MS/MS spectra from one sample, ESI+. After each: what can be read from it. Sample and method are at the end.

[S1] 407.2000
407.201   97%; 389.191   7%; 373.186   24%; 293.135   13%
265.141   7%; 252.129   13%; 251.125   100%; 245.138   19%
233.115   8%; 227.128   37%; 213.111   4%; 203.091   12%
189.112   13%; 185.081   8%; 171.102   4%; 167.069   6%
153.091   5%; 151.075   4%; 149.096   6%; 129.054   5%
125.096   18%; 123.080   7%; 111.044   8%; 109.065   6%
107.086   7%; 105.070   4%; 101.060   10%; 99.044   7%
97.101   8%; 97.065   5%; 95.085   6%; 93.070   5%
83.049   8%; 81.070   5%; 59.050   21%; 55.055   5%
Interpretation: By mass alone: 125.096 C8H13O+, 111.044 C6H7O2+, 107.086 C8H11+, 101.060 C5H9O2+, 99.044 C5H7O2+, 97.101 C7H13+, 97.065 C6H9O+, 95.085 C7H11+, 83.049 C5H7O+, 59.050 C3H7O+. It comes off at 159 s.

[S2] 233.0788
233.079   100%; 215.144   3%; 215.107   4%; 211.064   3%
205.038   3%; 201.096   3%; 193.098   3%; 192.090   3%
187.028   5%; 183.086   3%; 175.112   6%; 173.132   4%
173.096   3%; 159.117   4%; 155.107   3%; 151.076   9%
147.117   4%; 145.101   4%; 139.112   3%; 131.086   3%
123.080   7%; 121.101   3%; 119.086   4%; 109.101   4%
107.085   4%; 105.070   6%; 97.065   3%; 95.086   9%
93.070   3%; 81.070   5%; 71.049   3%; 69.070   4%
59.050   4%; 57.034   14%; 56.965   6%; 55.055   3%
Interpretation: Likely formula C11H14O4 ([M+Na]+, ion C11H14NaO4+). Estimated probability 0.87. It comes off at 161 s.
Fragment ions: 55.055: C4H7+ (C7H7NaO4 lost) | 57.034: C3H5O+ (C8H9NaO3 lost) | 59.050: C3H7O+ (C8H7NaO3 lost) | 69.070: C5H9+ (C6H5NaO4 lost) | 71.049: C4H7O+ (C7H7NaO3 lost) | 81.070: C6H9+ (C5H5NaO4 lost) | 93.070: C7H9+ (C4H5NaO4 lost) | 95.086: C7H11+ (C4H3NaO4 lost) | 97.065: C6H9O+ (C5H5NaO3 lost) | 105.070: C8H9+ (C3H5NaO4 lost) | 107.085: C8H11+ (C3H3NaO4 lost) | 109.101: C8H13+ (C3HNaO4 lost) | 119.086: C9H11+ (C2H3NaO4 lost) | 121.101: C9H13+ (C2HNaO4 lost) | 123.080: C8H11O+ (C3H3NaO3 lost) | 131.086: C10H11+ (CH3NaO4 lost) | 151.076: C9H11O2+ (C2H3NaO2 lost) | 233.079: precursor
Chance of each structure for C11H14O4 [M+Na]+: COc1ccc(CCC(=O)O)cc1OC 0.19 | none of these 0.81

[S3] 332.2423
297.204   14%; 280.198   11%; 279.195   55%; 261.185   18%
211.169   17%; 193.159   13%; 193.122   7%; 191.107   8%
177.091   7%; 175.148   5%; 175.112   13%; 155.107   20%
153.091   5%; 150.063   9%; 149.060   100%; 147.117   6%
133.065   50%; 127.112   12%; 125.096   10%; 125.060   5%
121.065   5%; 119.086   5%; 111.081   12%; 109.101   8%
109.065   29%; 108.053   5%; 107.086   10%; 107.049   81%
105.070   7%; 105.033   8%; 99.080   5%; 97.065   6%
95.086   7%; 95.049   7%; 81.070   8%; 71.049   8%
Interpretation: Likely formula C17H30O5 ([M+NH4]+, ion C17H34NO5+). Estimated probability 0.77. It comes off at 161 s.
Fragment ions: 71.049: C4H7O+ | 81.070: C6H9+ | 95.049: C6H7O+ | 95.086: C7H11+ | 97.065: C6H9O+ | 99.080: C6H11O+ | 105.033: C7H5O+ | 105.070: C8H9+ | 107.049: C7H7O+ | 107.086: C8H11+ | 109.065: C7H9O+ | 109.101: C8H13+ | 111.081: C7H11O+ | 119.086: C9H11+ | 121.065: C8H9O+ | 125.060: C7H9O2+ | 125.096: C8H13O+ | 127.112: C8H15O+ | 133.065: C9H9O+ (C8H25NO4 lost) | 147.117: C11H15+ (C6H19NO5 lost) | 149.060: C9H9O2+ (C8H25NO3 lost) | 153.091: C9H13O2+ (C8H21NO3 lost) | 155.107: C9H15O2+ (C8H19NO3 lost) | 175.112: C12H15O+ (C5H19NO4 lost) | 175.148: C13H19+ (C4H15NO5 lost) | 177.091: C11H13O2+ (C6H21NO3 lost) | 211.169: C13H23O2+ (C4H11NO3 lost) | 261.185: C17H25O2+ (H9NO3 lost) | 279.195: C17H27O3+ (2 H2O + NH3 lost)

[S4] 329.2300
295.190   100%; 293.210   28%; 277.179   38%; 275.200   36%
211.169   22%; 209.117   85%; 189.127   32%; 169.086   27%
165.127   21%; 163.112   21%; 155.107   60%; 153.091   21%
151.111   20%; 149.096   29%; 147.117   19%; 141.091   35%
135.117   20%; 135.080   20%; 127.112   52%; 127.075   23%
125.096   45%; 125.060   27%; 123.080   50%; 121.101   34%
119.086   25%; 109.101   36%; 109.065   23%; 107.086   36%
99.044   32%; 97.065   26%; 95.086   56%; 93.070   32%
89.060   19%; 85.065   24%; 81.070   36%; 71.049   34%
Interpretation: Likely formula C18H32O5 ([M+H]+, ion C18H33O5+). Estimated probability 0.81. It comes off at 162 s.
Fragment ions: 71.049: C4H7O+ | 81.070: C6H9+ | 85.065: C5H9O+ | 93.070: C7H9+ | 95.086: C7H11+ | 97.065: C6H9O+ | 99.044: C5H7O2+ | 107.086: C8H11+ | 109.065: C7H9O+ | 109.101: C8H13+ | 119.086: C9H11+ | 121.101: C9H13+ | 123.080: C8H11O+ | 125.060: C7H9O2+ | 125.096: C8H13O+ | 127.075: C7H11O2+ | 127.112: C8H15O+ | 135.080: C9H11O+ (C9H22O4 lost) | 135.117: C10H15+ (C8H18O5 lost) | 141.091: C8H13O2+ (C10H20O3 lost) | 147.117: C11H15+ (C7H18O5 lost) | 149.096: C10H13O+ (C8H20O4 lost) | 151.111: C10H15O+ (C8H18O4 lost) | 153.091: C9H13O2+ (C9H20O3 lost) | 155.107: C9H15O2+ (C9H18O3 lost) | 163.112: C11H15O+ (C7H18O4 lost) | 165.127: C11H17O+ (C7H16O4 lost) | 169.086: C9H13O3+ (C9H20O2 lost) | 211.169: C13H23O2+ (C5H10O3 lost) | 275.200: C18H27O2+ (3 H2O lost) | 277.179: C17H25O3+ (CH8O2 lost) | 293.210: C18H29O3+ (2 H2O lost) | 295.190: C17H27O4+ (CH6O lost)

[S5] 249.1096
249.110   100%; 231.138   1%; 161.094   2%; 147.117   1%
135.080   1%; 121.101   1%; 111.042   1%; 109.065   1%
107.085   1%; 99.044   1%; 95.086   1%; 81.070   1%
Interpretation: Tentative composition C12H18NaO4+. Estimated probability 0.87. It comes off at 163 s.
Fragment ions: 81.070: C6H9+ (C6H9NaO4 lost) | 95.086: C7H11+ (C5H7NaO4 lost) | 99.044: C5H7O2+ (C7H11NaO2 lost) | 107.085: C8H11+ (C4H7NaO4 lost) | 109.065: C7H9O+ (C5H9NaO3 lost) | 111.042: C4H8NaO2+ (C8H10O2 lost) | 121.101: C9H13+ (C3H5NaO4 lost) | 135.080: C9H11O+ (C3H7NaO3 lost) | 147.117: C11H15+ (CH3NaO4 lost) | 161.094: C9H14NaO+ (C3H4O3 lost) | 249.110: precursor
Chance of each structure for C12H18O4 [M+Na]+: 3, 5, 7-trimethyl-2, 5-octadienedioic-8-methyl ester, COC(=O)C(C)C=C(C)CC(C)=CC(=O)O 0.20 | none of these 0.80

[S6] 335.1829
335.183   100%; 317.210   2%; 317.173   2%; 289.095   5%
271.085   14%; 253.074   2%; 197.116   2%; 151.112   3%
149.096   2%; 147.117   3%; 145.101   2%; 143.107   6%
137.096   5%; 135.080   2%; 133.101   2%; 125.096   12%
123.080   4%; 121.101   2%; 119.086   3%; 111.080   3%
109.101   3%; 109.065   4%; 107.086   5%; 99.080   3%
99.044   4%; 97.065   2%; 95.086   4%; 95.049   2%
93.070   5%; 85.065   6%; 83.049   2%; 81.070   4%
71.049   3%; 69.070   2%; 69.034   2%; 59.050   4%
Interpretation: Likely formula C17H28O5 ([M+Na]+, ion C17H28NaO5+). This scan alone may not settle the call. Estimated probability 0.74. It comes off at 164 s.
Fragment ions: 59.050: C3H7O+ | 69.034: C4H5O+ | 69.070: C5H9+ | 71.049: C4H7O+ | 81.070: C6H9+ | 83.049: C5H7O+ | 85.065: C5H9O+ | 93.070: C7H9+ | 95.049: C6H7O+ | 95.086: C7H11+ | 97.065: C6H9O+ | 99.044: C5H7O2+ | 99.080: C6H11O+ | 107.086: C8H11+ | 109.065: C7H9O+ | 109.101: C8H13+ | 111.080: C7H11O+ | 119.086: C9H11+ | 121.101: C9H13+ | 123.080: C8H11O+ | 125.096: C8H13O+ | 133.101: C10H13+ | 135.080: C9H11O+ | 137.096: C9H13O+ (C8H15NaO4 lost) | 143.107: C8H15O2+ (C9H13NaO3 lost) | 145.101: C11H13+ (C6H15NaO5 lost) | 147.117: C11H15+ (C6H13NaO5 lost) | 149.096: C10H13O+ (C7H15NaO4 lost) | 151.112: C10H15O+ (C7H13NaO4 lost) | 197.116: C11H17O3+ (C6H11NaO2 lost) | 317.173: C17H26NaO4+ (H2O lost) | 335.183: precursor

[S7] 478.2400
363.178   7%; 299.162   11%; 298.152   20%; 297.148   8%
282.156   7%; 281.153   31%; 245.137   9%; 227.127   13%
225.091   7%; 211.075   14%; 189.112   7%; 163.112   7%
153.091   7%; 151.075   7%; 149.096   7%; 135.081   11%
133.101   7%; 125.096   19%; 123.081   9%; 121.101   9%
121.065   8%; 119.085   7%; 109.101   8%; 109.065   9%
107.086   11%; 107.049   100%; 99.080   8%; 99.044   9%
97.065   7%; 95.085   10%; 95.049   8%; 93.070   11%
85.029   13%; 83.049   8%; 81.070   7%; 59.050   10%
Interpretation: By mass alone: 135.081 C9H11O+, 133.101 C10H13+, 125.096 C8H13O+, 123.081 C8H11O+, 121.101 C9H13+, 119.085 C9H11+, 109.101 C8H13+, 109.065 C7H9O+, 107.086 C8H11+, 107.049 C7H7O+, 95.085 C7H11+, 93.070 C7H9+, 85.029 C4H5O2+, 83.049 C5H7O+, 81.070 C6H9+, 59.050 C3H7O+. Ranked ion formulas (unconfirmed): C20H36N3O10+, score 0.14. It comes off at 164 s.

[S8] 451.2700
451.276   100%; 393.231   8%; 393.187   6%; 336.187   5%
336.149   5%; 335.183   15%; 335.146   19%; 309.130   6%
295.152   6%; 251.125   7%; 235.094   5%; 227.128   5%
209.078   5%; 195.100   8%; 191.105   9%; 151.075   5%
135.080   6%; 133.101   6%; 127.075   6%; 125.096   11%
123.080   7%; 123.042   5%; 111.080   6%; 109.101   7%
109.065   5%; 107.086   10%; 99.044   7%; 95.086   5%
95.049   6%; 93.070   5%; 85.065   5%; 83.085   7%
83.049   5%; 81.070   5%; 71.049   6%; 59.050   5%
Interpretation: By mass alone: 133.101 C10H13+, 109.101 C8H13+, 107.086 C8H11+, 95.086 C7H11+, 95.049 C6H7O+, 93.070 C7H9+, 85.065 C5H9O+, 83.085 C6H11+, 83.049 C5H7O+, 81.070 C6H9+, 71.049 C4H7O+, 59.050 C3H7O+. It comes off at 164 s.

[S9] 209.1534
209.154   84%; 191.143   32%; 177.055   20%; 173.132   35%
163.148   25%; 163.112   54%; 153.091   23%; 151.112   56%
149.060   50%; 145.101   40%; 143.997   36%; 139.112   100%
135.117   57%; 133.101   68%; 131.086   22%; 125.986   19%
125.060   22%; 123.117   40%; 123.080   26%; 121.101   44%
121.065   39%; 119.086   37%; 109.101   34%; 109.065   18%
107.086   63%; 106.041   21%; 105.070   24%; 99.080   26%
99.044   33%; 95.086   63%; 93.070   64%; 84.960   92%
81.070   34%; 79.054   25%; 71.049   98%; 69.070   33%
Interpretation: Likely formula C13H20O2 ([M+H]+, ion C13H21O2+). Estimated probability 0.88. It comes off at 164 s.
Fragment ions: 69.070: C5H9+ (C8H12O2 lost) | 71.049: C4H7O+ (C9H14O lost) | 79.054: C6H7+ (C7H14O2 lost) | 81.070: C6H9+ (C7H12O2 lost) | 93.070: C7H9+ (C6H12O2 lost) | 95.086: C7H11+ (C6H10O2 lost) | 99.044: C5H7O2+ (C8H14 lost) | 99.080: C6H11O+ (C7H10O lost) | 105.070: C8H9+ (C5H12O2 lost) | 106.041: C7H6O+• | 107.086: C8H11+ (C5H10O2 lost) | 109.065: C7H9O+ (C6H12O lost) | 109.101: C8H13+ (C5H8O2 lost) | 119.086: C9H11+ (C4H10O2 lost) | 121.065: C8H9O+ (C5H12O lost) | 121.101: C9H13+ (C4H8O2 lost) | 123.080: C8H11O+ (C5H10O lost) | 123.117: C9H15+ (C4H6O2 lost) | 125.060: C7H9O2+ (C6H12 lost) | 131.086: C10H11+ (C3H10O2 lost) | 133.101: C10H13+ (C3H8O2 lost) | 135.117: C10H15+ (C3H6O2 lost) | 139.112: C9H15O+ (C4H6O lost) | 145.101: C11H13+ (C2H8O2 lost) | 151.112: C10H15O+ (C3H6O lost) | 153.091: C9H13O2+ (C4H8 lost) | 163.112: C11H15O+ (C2H6O lost) | 163.148: C12H19+ (CH2O2 lost) | 173.132: C13H17+ (2 H2O lost) | 191.143: C13H19O+ (H2O lost) | 209.154: precursor

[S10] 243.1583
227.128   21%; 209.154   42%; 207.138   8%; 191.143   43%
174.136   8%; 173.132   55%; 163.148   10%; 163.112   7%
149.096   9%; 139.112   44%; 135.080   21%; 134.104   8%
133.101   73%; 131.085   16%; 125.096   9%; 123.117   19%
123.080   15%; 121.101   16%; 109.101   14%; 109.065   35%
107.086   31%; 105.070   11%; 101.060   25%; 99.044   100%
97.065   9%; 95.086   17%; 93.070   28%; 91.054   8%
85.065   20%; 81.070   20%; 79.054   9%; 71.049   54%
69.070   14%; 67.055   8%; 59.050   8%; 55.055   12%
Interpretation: Likely formula C13H22O4 ([M+H]+, ion C13H23O4+). Estimated probability 0.90. It comes off at 165 s.
Fragment ions: 55.055: C4H7+ (C9H16O4 lost) | 59.050: C3H7O+ (C10H16O3 lost) | 67.055: C5H7+ (C8H16O4 lost) | 69.070: C5H9+ (C8H14O4 lost) | 71.049: C4H7O+ (C9H16O3 lost) | 79.054: C6H7+ (C7H16O4 lost) | 81.070: C6H9+ (C7H14O4 lost) | 85.065: C5H9O+ (C8H14O3 lost) | 91.054: C7H7+ (C6H16O4 lost) | 93.070: C7H9+ (C6H14O4 lost) | 95.086: C7H11+ (C6H12O4 lost) | 97.065: C6H9O+ (C7H14O3 lost) | 99.044: C5H7O2+ (C8H16O2 lost) | 101.060: C5H9O2+ (C8H14O2 lost) | 105.070: C8H9+ (C5H14O4 lost) | 107.086: C8H11+ (C5H12O4 lost) | 109.065: C7H9O+ (C6H14O3 lost) | 109.101: C8H13+ (C5H10O4 lost) | 121.101: C9H13+ (C4H10O4 lost) | 123.080: C8H11O+ (C5H12O3 lost) | 123.117: C9H15+ (C4H8O4 lost) | 125.096: C8H13O+ (C5H10O3 lost) | 131.085: C10H11+ (C3H12O4 lost) | 133.101: C10H13+ (C3H10O4 lost) | 139.112: C9H15O+ (C4H8O3 lost) | 149.096: C10H13O+ (C3H10O3 lost) | 163.112: C11H15O+ (C2H8O3 lost) | 163.148: C12H19+ (CH4O4 lost) | 207.138: C13H19O2+ (2 H2O lost) | 227.128: C12H19O4+ (CH4 lost)

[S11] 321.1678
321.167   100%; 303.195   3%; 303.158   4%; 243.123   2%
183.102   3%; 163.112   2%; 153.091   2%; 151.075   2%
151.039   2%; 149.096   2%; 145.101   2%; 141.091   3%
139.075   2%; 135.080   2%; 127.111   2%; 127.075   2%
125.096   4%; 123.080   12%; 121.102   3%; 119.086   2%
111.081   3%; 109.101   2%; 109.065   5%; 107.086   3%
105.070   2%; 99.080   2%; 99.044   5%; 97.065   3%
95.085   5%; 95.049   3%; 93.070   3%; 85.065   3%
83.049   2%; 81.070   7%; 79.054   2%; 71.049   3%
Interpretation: Losses from the precursor: H2O to 303.158. Ranked ion formulas (unconfirmed): C18H25O5+, score 0.79. If right, neutral C18H24O5, [M+H]+. If C18H25O5+: fragments: 303.158 C18H23O4+, 243.123 C12H19O5+, 183.102 C10H15O3+, 163.112 C11H15O+, 153.091 C9H13O2+, 151.075 C9H11O2+, 151.039 C8H7O3+, 149.096 C10H13O+, 145.101 C11H13+, 141.091 C8H13O2+, 139.075 C8H11O2+, 135.080 C9H11O+, 127.111 C8H15O+, 127.075 C7H11O2+, 125.096 C8H13O+, 123.080 C8H11O+, 121.102 C9H13+, 119.086 C9H11+, 111.081 C7H11O+, 109.101 C8H13+, 109.065 C7H9O+, 107.086 C8H11+, 105.070 C8H9+, 99.080 C6H11O+, 99.044 C5H7O2+, 97.065 C6H9O+, 95.085 C7H11+, 95.049 C6H7O+, 93.070 C7H9+, 85.065 C5H9O+, 83.049 C5H7O+, 81.070 C6H9+, 79.054 C6H7+, 71.049 C4H7O+. It comes off at 165 s.

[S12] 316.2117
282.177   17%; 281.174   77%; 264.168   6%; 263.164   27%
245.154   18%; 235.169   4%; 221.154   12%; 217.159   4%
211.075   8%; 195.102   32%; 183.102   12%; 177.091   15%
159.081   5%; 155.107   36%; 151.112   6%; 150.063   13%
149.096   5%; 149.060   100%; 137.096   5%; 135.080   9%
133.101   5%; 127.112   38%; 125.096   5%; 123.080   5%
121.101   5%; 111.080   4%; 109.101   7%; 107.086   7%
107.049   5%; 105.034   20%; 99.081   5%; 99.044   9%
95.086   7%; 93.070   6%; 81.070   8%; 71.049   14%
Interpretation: Likely formula C16H26O5 ([M+NH4]+, ion C16H30NO5+). Estimated probability 0.78. It comes off at 166 s.
Fragment ions: 71.049: C4H7O+ | 81.070: C6H9+ | 93.070: C7H9+ | 95.086: C7H11+ | 99.044: C5H7O2+ | 99.081: C6H11O+ | 105.034: C7H5O+ | 107.049: C7H7O+ | 107.086: C8H11+ | 109.101: C8H13+ | 111.080: C7H11O+ | 121.101: C9H13+ (C7H17NO5 lost) | 123.080: C8H11O+ (C8H19NO4 lost) | 125.096: C8H13O+ (C8H17NO4 lost) | 127.112: C8H15O+ (C8H15NO4 lost) | 133.101: C10H13+ (C6H17NO5 lost) | 135.080: C9H11O+ (C7H19NO4 lost) | 137.096: C9H13O+ (C7H17NO4 lost) | 149.060: C9H9O2+ (C7H21NO3 lost) | 149.096: C10H13O+ (C6H17NO4 lost) | 151.112: C10H15O+ (C6H15NO4 lost) | 155.107: C9H15O2+ (C7H15NO3 lost) | 159.081: C11H11O+ (C5H19NO4 lost) | 183.102: C10H15O3+ (C6H15NO2 lost) | 217.159: C15H21O+ (CH9NO4 lost) | 221.154: C14H21O2+ (C2H9NO3 lost) | 235.169: C15H23O2+ (CH7NO3 lost) | 245.154: C16H21O2+ (H9NO3 lost) | 263.164: C16H23O3+ (2 H2O + NH3 lost) | 281.174: C16H25O4+ (H2O + NH3 lost)

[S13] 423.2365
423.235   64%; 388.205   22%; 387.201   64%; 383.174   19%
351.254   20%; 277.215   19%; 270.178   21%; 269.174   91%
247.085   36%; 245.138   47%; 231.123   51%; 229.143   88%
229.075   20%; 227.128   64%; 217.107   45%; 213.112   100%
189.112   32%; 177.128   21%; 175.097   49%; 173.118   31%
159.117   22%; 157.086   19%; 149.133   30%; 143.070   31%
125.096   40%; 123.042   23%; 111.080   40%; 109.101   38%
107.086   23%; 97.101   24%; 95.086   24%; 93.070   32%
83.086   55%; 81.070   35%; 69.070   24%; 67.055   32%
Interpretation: By mass alone: 173.118 C9H17O3+, 159.117 C12H15+, 157.086 C8H13O3+, 149.133 C11H17+, 143.070 C7H11O3+, 111.080 C7H11O+, 109.101 C8H13+, 107.086 C8H11+, 97.101 C7H13+, 95.086 C7H11+, 93.070 C7H9+, 83.086 C6H11+, 81.070 C6H9+, 69.070 C5H9+, 67.055 C5H7+. Ranked ion formulas (unconfirmed): C23H35O7+, score 0.38. It comes off at 166 s.

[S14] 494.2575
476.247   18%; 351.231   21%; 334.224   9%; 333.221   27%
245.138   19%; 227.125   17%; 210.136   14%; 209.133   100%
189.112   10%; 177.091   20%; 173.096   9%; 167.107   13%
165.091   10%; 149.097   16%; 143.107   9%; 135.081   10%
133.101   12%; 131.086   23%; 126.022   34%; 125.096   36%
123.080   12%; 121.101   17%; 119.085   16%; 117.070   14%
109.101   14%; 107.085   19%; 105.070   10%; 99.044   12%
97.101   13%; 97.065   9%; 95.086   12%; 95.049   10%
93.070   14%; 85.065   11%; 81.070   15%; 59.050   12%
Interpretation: Tentative composition C22H40NO11+. This scan alone may not settle the call. Estimated probability 0.66. It comes off at 166 s.
Fragment ions: 59.050: C3H7O+ | 81.070: C6H9+ | 85.065: C5H9O+ | 93.070: C7H9+ | 95.049: C6H7O+ | 95.086: C7H11+ | 97.065: C6H9O+ | 97.101: C7H13+ | 99.044: C5H7O2+ | 105.070: C8H9+ | 107.085: C8H11+ | 109.101: C8H13+ | 117.070: C9H9+ | 119.085: C9H11+ | 121.101: C9H13+ | 123.080: C8H11O+ | 125.096: C8H13O+ | 131.086: C10H11+ | 133.101: C10H13+ | 135.081: C9H11O+ | 143.107: C8H15O2+ | 149.097: C10H13O+ | 165.091: C10H13O2+ | 167.107: C10H15O2+ | 173.096: C12H13O+ | 177.091: C11H13O2+ | 189.112: C9H17O4+ | 209.133: C16H17+ | 245.138: C12H21O5+ | 476.247: C22H38NO10+ (H2O lost)

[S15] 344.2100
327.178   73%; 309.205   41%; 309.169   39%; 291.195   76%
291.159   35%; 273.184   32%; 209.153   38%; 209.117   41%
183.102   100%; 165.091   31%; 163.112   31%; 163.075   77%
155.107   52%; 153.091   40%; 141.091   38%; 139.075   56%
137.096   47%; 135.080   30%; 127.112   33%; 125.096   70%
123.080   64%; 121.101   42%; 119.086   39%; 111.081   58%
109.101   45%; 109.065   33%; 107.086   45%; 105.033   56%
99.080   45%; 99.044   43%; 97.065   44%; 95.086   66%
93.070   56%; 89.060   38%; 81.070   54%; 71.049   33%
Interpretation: By mass alone: 121.101 C9H13+, 119.086 C9H11+, 111.081 C7H11O+, 109.101 C8H13+, 109.065 C7H9O+, 107.086 C8H11+, 99.044 C5H7O2+, 97.065 C6H9O+, 95.086 C7H11+, 93.070 C7H9+, 89.060 C4H9O2+, 81.070 C6H9+, 71.049 C4H7O+. Commonly read as 89.060 (polyethylene glycol unit), though other structures fit. It comes off at 166 s.

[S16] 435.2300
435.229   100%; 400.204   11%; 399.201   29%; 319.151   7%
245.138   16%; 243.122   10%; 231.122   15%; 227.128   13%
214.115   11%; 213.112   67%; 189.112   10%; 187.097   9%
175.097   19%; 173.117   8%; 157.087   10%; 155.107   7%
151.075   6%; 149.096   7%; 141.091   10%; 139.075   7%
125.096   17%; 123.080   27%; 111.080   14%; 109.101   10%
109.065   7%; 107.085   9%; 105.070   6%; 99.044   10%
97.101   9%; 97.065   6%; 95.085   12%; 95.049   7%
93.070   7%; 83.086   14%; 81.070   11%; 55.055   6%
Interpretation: Tentative composition C26H36KO3+. This ion alone may not settle the call. It comes off at 167 s.

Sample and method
Species: Homo sapiens
Instrument: Q Exactive
This injection: method: C18 reverse phase, positive ESI, Q Exactive; material: feces; time: day 5; extract: ethanol-water (9:1)
